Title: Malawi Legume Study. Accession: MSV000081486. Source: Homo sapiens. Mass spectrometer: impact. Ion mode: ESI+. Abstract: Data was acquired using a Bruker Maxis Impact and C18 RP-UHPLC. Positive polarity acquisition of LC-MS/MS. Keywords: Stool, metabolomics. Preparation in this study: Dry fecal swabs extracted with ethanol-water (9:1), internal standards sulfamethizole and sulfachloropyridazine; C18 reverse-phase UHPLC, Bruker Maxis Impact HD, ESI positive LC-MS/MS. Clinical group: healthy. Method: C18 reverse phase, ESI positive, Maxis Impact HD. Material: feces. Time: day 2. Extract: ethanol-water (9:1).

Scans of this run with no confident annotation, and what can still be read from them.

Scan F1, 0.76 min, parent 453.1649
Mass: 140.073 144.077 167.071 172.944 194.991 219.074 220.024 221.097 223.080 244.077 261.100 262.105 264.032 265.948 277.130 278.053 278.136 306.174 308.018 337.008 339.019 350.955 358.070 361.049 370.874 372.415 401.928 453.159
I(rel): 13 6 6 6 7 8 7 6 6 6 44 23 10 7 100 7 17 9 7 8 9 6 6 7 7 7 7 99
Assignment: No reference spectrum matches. Ranked ion formulas (unconfirmed): C24H25N2O7+, score 0.10. By mass alone: 144.077 C5H10N3O2+.

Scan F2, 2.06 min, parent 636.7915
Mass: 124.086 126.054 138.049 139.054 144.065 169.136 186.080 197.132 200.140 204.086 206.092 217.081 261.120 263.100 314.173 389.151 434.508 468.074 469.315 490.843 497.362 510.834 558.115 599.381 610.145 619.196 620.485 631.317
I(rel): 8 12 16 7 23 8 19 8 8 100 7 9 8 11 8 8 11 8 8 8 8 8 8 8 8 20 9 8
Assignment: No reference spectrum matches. No formula scored well. By mass alone: 144.065 C6H10NO3+, 124.086 C6H10N3+.

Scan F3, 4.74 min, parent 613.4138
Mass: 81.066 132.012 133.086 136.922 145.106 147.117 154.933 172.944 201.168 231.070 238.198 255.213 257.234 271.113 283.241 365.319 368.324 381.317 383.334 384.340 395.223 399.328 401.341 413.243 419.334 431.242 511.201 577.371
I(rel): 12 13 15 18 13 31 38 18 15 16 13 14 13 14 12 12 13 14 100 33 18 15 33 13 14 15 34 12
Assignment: Tentative composition C37H57O7+. This scan alone may not settle the call.

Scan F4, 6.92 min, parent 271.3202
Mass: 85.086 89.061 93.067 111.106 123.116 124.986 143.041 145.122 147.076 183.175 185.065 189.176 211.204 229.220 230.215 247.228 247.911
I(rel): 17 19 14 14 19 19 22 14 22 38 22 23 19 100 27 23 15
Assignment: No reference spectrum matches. No formula scored well.

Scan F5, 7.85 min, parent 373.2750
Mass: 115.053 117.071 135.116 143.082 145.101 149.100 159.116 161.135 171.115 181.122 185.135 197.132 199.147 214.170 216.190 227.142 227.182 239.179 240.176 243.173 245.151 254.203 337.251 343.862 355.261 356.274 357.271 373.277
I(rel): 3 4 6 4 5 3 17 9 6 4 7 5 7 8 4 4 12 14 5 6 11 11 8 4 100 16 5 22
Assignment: Peaks explained: 355.261 C24H35O2+, 239.179 C18H23+, 159.116 C12H15+. Ion C24H37O3+, likely [M+H]+ of C24H36O3; structure open. Class: Steroids and steroid derivatives. (p = 0.90).
Structure candidates for C24H40O5 [M+H-2H2O]+, most likely first: cholic acid, CC(CCC(=O)O)C1CCC2C3C(O)CC4CC(O)CCC4(C)C3CC(O)C12C, p=0.10; not listed, p=0.90

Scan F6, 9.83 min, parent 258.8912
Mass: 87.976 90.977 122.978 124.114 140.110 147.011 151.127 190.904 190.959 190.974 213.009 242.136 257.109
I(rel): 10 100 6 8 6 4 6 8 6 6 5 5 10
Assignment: Reads as inorganic or metal-containing ion. (p = 0.80)

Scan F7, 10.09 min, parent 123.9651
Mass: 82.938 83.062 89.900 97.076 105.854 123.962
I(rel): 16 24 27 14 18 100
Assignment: Reads as inorganic or metal-containing ion. (p = 0.65)
